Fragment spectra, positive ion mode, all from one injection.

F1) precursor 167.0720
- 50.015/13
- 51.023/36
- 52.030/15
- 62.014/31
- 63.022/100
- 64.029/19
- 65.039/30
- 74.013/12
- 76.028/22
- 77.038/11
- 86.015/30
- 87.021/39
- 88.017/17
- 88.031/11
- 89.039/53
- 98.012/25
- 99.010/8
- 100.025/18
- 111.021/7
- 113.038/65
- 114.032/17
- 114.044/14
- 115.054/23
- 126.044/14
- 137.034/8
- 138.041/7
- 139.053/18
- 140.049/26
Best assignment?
Fragments with one fitting formula: 115.054 C9H7+, 65.039 C5H5+. Retention 1.7 min.

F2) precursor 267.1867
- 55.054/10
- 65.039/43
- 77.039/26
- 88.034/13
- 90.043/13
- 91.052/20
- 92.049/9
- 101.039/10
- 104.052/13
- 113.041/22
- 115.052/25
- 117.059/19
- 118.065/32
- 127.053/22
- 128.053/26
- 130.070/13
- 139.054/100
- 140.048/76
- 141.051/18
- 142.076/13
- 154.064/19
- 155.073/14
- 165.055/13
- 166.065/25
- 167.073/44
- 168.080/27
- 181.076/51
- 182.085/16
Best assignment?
Reads as calcium adduct ion (CaC14H29NO+). Retention 1.7 min.

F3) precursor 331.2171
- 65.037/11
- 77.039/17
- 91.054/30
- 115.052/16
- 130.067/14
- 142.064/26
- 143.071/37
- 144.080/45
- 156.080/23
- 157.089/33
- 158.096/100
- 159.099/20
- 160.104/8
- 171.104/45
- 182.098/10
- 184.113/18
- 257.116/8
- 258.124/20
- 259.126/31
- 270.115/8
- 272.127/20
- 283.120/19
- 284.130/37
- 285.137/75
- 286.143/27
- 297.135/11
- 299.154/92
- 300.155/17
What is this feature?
Tentative composition C23H27N2+. Much of the strong signal is not assigned to this ion. Retention 1.8 min.

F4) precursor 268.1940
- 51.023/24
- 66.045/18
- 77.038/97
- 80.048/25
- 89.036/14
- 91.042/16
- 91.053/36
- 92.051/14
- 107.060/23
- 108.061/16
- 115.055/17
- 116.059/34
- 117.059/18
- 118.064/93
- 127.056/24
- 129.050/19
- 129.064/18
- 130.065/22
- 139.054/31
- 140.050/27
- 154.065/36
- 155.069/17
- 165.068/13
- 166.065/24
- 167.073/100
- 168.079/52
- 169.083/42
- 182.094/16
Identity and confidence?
Fragments with one fitting formula: 51.023 C4H3+. Retention 1.8 min.

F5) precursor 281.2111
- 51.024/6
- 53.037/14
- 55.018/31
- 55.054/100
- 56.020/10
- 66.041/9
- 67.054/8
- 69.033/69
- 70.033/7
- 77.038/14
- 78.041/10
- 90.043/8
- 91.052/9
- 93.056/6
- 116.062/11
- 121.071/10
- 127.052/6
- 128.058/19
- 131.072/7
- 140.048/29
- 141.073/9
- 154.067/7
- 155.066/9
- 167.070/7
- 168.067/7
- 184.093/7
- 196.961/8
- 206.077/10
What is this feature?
Tentative composition C17H29O3+. Retention 1.8 min.
Annotated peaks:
  m/z 167.070 C9H11O3+
  m/z 91.052 C7H7+
  m/z 77.038 C6H5+
  m/z 69.033 C4H5O+
  m/z 67.054 C5H7+
  m/z 55.054 C4H7+
  m/z 55.018 C3H3O+
  m/z 53.037 C4H5+
  m/z 51.024 C4H3+

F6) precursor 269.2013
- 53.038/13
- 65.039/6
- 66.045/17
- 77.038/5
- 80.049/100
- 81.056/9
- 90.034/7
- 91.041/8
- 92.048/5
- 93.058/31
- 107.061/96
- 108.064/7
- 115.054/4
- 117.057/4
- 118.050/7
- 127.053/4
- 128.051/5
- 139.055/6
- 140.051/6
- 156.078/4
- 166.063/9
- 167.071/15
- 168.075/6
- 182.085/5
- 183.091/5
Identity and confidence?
Likely 6PPD, CC(C)CC(C)Nc1ccc(Nc2ccccc2)cc1 (C18H24N2, [M+H]+). Likely class: Organonitrogen compounds. Retention 1.8 min.
Structure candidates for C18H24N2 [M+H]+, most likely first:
  6PPD, CC(C)CC(C)Nc1ccc(Nc2ccccc2)cc1: 0.89
  4-N-hexan-2-yl-1-N-phenylbenzene-1,4-diamine, CCCCC(C)Nc1ccc(Nc2ccccc2)cc1: 0.04
  none of these: 0.07
Annotated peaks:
  m/z 183.091 C12H11N2+ (C6H14 lost)
  m/z 139.055 C11H7+
  m/z 127.053 C10H7+
  m/z 115.054 C9H7+
  m/z 107.061 C6H7N2+
  m/z 92.048 C6H6N+
  m/z 90.034 C6H4N+
  m/z 80.049 C5H6N+
  m/z 77.038 C6H5+ phenyl
  m/z 65.039 C5H5+
  m/z 53.038 C4H5+

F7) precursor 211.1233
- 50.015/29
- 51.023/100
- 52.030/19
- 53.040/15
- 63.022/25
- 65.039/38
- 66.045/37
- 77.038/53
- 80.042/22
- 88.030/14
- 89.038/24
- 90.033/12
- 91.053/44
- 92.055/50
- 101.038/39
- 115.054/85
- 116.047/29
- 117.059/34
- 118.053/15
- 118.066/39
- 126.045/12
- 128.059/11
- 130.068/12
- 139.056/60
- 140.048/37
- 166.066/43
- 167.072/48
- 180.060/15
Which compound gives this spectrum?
Likely formula C14H14N2 ([M+H]+, ion C14H15N2+). Retention 1.8 min.
Structure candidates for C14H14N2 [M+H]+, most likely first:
  N,N-diphenylaziridin-1-amine, c1ccc(N(c2ccccc2)N2CC2)cc1: 0.07
  2-ethenyl-1,1-diphenylhydrazine, C=CNN(c1ccccc1)c1ccccc1: 0.05
  none of these: 0.88
Annotated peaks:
  m/z 166.066 C12H8N+ (C2H7N lost)
  m/z 140.048 C10H6N+ (C4H9N lost)
  m/z 118.066 C8H8N+ (C6H7N lost)
  m/z 115.054 C9H7+ (C5H8N2 lost)
  m/z 101.038 C8H5+
  m/z 91.053 C7H7+
  m/z 90.033 C6H4N+
  m/z 89.038 C7H5+
  m/z 77.038 C6H5+
  m/z 65.039 C5H5+
  m/z 63.022 C5H3+
  m/z 53.040 C4H5+
  m/z 51.023 C4H3+

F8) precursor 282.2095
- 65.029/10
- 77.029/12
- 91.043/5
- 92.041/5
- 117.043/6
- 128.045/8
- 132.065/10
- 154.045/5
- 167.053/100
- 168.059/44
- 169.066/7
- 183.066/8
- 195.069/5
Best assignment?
Likely siloxane background ion. Retention 1.9 min.

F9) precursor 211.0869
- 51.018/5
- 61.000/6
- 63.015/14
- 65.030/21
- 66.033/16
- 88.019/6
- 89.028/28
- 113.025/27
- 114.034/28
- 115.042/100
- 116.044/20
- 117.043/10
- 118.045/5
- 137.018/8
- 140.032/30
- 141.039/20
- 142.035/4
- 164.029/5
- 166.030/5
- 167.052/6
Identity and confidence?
Likely formula C13H10N2O ([M+H]+, ion C13H11N2O+). A better scan would help confirm this. Retention 1.9 min.
Annotated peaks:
  m/z 66.033 C4H4N+

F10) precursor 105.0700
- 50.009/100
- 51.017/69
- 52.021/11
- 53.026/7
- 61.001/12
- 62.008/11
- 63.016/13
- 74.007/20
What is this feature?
The ion is C8H9+. Much of the strong signal is not assigned to this ion. Retention 1.9 min.

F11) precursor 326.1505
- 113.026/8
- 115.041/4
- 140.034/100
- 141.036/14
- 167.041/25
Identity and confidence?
Likely formula C18H19N3O3 ([M+H]+, ion C18H20N3O3+). A better scan would help confirm this. Retention 2.1 min.
Structure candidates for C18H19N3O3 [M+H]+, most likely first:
  CC(C)CC(NC(=O)c1cc2c(cn1)[nH]c1ccccc12)C(=O)O: 0.06
  CCC(C)C(NC(=O)c1cc2c(cn1)[nH]c1ccccc12)C(=O)O: 0.05
  none of these: 0.89
Annotated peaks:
  m/z 140.034 C6H6NO3+

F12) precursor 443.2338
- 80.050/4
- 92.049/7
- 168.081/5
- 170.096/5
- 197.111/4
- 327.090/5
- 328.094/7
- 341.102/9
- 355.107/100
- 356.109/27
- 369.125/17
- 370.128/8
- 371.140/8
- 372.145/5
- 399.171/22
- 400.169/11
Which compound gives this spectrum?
Tentative composition C28H31N2O3+. Much of the strong signal is not assigned to this ion. Retention 2.2 min.

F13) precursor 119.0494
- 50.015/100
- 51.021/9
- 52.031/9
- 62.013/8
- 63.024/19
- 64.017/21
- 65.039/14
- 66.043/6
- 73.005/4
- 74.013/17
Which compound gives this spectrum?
Likely formula C8H6O ([M+H]+, ion C8H7O+). Retention 2.2 min.
Annotated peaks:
  m/z 65.039 C5H5+ (C3H2O lost)
  m/z 63.024 C5H3+ (C3H4O lost)
  m/z 51.021 C4H3+ (C4H4O lost)

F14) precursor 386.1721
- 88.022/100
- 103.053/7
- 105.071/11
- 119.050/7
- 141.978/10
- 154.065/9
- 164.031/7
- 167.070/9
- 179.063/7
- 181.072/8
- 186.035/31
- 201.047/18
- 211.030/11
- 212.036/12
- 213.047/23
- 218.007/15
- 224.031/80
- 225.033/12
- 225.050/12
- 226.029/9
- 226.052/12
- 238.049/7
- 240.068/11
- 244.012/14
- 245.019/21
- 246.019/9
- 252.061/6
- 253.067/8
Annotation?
Candidate ion formulas, none certain: C17H28N3O5S+ (84% of fragment height). Retention 2.2 min.

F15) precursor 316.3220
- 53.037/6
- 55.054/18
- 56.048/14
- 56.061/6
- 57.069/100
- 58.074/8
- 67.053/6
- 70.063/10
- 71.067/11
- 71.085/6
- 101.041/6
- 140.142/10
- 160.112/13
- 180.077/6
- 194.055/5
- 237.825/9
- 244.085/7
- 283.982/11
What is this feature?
[M+H]+ of C19H41NO2; a weak lead is 2-[2-hydroxyethyl(pentadecyl)amino]ethanol, CCCCCCCCCCCCCCCN(CCO)CCO or something close to it. Likely class: Organonitrogen compounds. A better scan would help confirm this. Retention 2.2 min.
Structure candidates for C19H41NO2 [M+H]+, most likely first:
  2-[2-hydroxyethyl(pentadecyl)amino]ethanol, CCCCCCCCCCCCCCCN(CCO)CCO: 0.51
  none of these: 0.49
Annotated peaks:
  m/z 140.142 C9H18N+
  m/z 71.085 C5H11+
  m/z 70.063 C4H8N+
  m/z 67.053 C5H7+
  m/z 57.069 C4H9+
  m/z 56.048 C3H6N+
  m/z 55.054 C4H7+
  m/z 53.037 C4H5+

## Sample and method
Sample origin: Antarctic bacteria
Instrument: Agilent QTOF
Preparation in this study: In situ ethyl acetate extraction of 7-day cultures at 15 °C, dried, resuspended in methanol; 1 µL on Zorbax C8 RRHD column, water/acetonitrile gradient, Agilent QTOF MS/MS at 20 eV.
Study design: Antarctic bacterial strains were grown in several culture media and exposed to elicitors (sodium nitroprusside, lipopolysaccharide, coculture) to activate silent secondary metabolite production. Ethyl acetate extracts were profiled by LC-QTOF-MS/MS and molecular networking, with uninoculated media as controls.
Sample metadata: medium: ISP2
Study: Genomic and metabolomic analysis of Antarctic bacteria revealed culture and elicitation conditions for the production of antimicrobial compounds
